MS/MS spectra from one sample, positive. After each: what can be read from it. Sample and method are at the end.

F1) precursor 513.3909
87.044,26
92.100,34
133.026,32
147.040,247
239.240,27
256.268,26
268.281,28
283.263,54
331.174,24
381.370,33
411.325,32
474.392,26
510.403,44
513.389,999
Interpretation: Best ion formula, uncertain: C33H53O4+. A better scan would help confirm this. Elutes at 608 s.

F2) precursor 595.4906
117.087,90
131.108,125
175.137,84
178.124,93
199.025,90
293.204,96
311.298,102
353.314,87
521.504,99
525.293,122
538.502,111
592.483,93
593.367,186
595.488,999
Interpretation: Best ion formula, uncertain: C36H67O6+. A better scan would help confirm this. Elutes at 611 s.

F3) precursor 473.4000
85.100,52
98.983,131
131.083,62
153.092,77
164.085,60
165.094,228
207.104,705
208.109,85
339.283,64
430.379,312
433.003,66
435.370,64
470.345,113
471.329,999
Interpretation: The ion is C31H53O3+. A better scan would help confirm this. Much of the strong signal is not assigned to this ion. Elutes at 600 s.

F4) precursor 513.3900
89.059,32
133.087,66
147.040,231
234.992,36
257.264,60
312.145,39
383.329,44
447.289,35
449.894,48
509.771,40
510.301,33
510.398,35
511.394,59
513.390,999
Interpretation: Best ion formula, uncertain: C33H53O4+. A better scan would help confirm this. Elutes at 606 s.

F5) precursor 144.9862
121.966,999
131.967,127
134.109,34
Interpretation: Reads as inorganic or metal-containing ion. Elutes at 601 s.

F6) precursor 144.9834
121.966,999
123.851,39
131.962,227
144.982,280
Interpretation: Best ion formula, uncertain: C5H2N2NaS+. A better scan would help confirm this. Much of the strong signal is not assigned to this ion. Elutes at 600 s.

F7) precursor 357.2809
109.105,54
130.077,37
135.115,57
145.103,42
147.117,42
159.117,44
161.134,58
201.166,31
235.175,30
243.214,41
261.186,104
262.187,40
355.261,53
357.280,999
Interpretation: Best ion formula, uncertain: C24H37O2+. A better scan would help confirm this. Elutes at 598 s.

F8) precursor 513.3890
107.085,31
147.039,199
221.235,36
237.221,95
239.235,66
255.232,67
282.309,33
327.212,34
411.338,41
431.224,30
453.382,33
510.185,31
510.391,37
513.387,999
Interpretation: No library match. Formula: undetermined. Low-mass fragments fit 107.085 C8H11+. Elutes at 610 s.

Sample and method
Species: Homo sapiens
Instrument: maXis impact HD
Material: stool (fecal swab)
Extract: 90% ethanol-water
Method: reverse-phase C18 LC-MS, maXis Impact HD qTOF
Dataset: American Gut Phase 1 - Metabolomics
Tags: human, stool, fecal, metabolome
MassIVE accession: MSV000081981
